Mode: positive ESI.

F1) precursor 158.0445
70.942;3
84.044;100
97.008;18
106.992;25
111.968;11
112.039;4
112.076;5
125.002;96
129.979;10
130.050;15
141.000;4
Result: Composition C6H8NO4+; not identified further. RT = 3.6 min

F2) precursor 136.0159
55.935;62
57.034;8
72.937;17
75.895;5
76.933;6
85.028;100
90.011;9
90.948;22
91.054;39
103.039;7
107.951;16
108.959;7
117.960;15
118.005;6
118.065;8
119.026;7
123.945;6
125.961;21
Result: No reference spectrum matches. Formula: undetermined. Fragments with one fitting formula: 85.028 C4H5O2+, 57.034 C3H5O+. RT = 4.5 min

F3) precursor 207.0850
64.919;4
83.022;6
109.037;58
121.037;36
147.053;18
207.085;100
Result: Ion C7H12N4NaO2+, likely [M+Na]+ of C7H12N4O2; structure open. Estimated probability 0.87. RT = 4.4 min.
Fragment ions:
109.037 C3H6N2NaO+ loss of C4H6N2O
121.037 C4H6N2NaO+ loss of C3H6N2O
147.053 C6H8N2NaO+ loss of CH4N2O
207.085 C7H12N4NaO2+ precursor

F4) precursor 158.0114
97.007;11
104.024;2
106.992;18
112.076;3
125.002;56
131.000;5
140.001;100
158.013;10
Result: Best ion formula, uncertain: C5H5ClN3O+. Estimated probability 0.65. RT = 7.0 min.
Fragment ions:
131.000 C4H4ClN2O+ loss of HCN
140.001 C5H3ClN3+ loss of H2O
158.013 C5H5ClN3O+ precursor
Chance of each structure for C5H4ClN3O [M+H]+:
0.10 N-[(3-chloropyrazin-2-yl)methylidene]hydroxylamine, ON=Cc1nccnc1Cl
0.90 other

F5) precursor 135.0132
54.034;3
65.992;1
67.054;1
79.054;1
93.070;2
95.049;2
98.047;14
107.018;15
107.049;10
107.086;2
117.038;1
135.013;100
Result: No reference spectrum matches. Formula: undetermined. Neutral losses: CO to 107.018. RT = 6.6 min

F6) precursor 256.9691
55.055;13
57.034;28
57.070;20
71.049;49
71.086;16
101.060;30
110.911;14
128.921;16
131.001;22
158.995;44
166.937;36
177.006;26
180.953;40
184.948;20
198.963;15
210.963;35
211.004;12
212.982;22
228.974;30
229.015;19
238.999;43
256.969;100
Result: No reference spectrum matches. Formula: undetermined. Neutral losses: CO to 228.974, CH2O2 to 210.963, C6H10O4 to 110.911. Fragments with one fitting formula: 55.055 C4H7+. RT = 5.6 min

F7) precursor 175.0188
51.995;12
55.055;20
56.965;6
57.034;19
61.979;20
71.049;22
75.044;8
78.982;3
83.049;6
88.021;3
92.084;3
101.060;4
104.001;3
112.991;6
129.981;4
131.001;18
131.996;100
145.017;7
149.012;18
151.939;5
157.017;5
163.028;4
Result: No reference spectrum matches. Formula: undetermined. Fragments with one fitting formula: 83.049 C5H7O+, 75.044 C3H7O2+, 71.049 C4H7O+, 57.034 C3H5O+, 55.055 C4H7+. RT = 5.6 min

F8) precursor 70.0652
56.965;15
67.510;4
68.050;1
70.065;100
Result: Composition C4H8N+; not identified further. May be an in-source fragment. RT = 6.9 min

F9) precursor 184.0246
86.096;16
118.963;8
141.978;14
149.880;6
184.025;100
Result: Likely inorganic or metal-containing ion. Estimated probability 0.65. RT = 6.8 min

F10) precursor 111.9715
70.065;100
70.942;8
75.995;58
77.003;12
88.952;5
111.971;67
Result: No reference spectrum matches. Formula: undetermined. Neutral losses: HCl to 75.995. RT = 3.7 min

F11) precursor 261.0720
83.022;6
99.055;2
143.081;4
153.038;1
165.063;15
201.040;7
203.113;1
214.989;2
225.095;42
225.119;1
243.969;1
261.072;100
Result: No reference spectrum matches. Formula: undetermined. Neutral losses: HCl to 225.095. Fragments with one fitting formula: 143.081 C6H11N2O2+, 99.055 C4H7N2O+. RT = 7.4 min

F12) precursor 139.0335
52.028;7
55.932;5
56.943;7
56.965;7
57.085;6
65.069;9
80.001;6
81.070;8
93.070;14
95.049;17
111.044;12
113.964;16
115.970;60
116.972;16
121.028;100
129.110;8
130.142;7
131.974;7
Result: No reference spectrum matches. Formula: undetermined. RT = 4.4 min

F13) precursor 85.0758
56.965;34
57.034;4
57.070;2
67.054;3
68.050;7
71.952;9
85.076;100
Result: Best ion formula, uncertain: C4H9N2+. RT = 5.8 min

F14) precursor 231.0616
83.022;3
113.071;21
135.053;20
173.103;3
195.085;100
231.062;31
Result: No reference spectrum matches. Formula: undetermined. Neutral losses: HCl to 195.085. Fragments with one fitting formula: 113.071 C5H9N2O+. RT = 7.6 min

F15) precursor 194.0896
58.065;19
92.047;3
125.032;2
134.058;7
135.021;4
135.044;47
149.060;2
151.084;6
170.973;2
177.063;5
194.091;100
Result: Best ion formula, uncertain: C7H13N3NaO2+. RT = 6.7 min

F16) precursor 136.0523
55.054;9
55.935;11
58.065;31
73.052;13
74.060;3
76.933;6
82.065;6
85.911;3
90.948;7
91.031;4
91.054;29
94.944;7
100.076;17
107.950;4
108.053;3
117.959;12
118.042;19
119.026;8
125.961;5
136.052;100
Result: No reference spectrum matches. Formula: undetermined. Neutral losses: NH3 to 119.026, H2O to 118.042, HCl to 100.076, CH3NO to 91.031. Fragments with one fitting formula: 100.076 C5H10NO+, 91.054 C7H7+, 74.060 C3H8NO+, 58.065 C3H8N+, 55.054 C4H7+. Commonly read as 91.054 (benzyl or tropylium), though other structures fit. RT = 7.4 min

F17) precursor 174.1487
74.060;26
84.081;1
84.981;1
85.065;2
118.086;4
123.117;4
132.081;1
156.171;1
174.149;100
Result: [M+H]+ of C9H19NO2; best candidate, uncertain: CC1(C)CC(O)CC(C)(C)N1O. Estimated probability 0.60. RT = 7.5 min.
Fragment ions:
74.060 C3H8NO+ loss of C6H12O
85.065 C5H9O+ loss of C4H11NO
118.086 C5H12NO2+ loss of C4H8
174.149 C9H20NO2+ precursor
Chance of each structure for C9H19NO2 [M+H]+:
0.60 CC1(C)CC(O)CC(C)(C)N1O
0.07 (1-hydroxy-2,2,5,5-tetramethylpyrrolidin-3-yl)methanol, CC1(C)CC(CO)C(C)(C)N1O
0.05 1-hydroxy-4-methoxy-2,2,6-trimethylpiperidine, COC1CC(C)N(O)C(C)(C)C1
0.28 other

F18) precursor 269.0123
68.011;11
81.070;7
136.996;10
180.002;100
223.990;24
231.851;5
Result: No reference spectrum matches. Tentative formulas, best first: C6H6N4NaO7+, score 0.13. Neutral losses: CH3NO to 223.990. RT = 6.5 min

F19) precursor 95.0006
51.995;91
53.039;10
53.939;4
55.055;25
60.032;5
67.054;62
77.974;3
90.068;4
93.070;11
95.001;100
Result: [M+H]+ of CH3ClN2O; best candidate, uncertain: chlorourea, NC(=O)NCl. RT = 4.7 min

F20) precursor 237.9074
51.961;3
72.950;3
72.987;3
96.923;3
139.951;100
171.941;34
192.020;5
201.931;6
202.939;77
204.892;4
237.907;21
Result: Likely inorganic or metal-containing ion. Estimated probability 0.80. RT = 7.4 min

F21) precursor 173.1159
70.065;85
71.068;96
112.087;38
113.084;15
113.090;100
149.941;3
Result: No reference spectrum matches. Formula: undetermined. Fragments with one fitting formula: 112.087 C5H10N3+. RT = 3.7 min

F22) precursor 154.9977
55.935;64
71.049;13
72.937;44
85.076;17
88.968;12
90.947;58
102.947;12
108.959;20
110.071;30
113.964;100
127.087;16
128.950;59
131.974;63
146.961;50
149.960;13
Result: Likely inorganic or metal-containing ion. Estimated probability 0.80. RT = 4.3 min

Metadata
Organism or sample type: Homo sapiens
Sample: material: plasma; method: LC-MS/MS positive, data-dependent MS2 setting IE0
Data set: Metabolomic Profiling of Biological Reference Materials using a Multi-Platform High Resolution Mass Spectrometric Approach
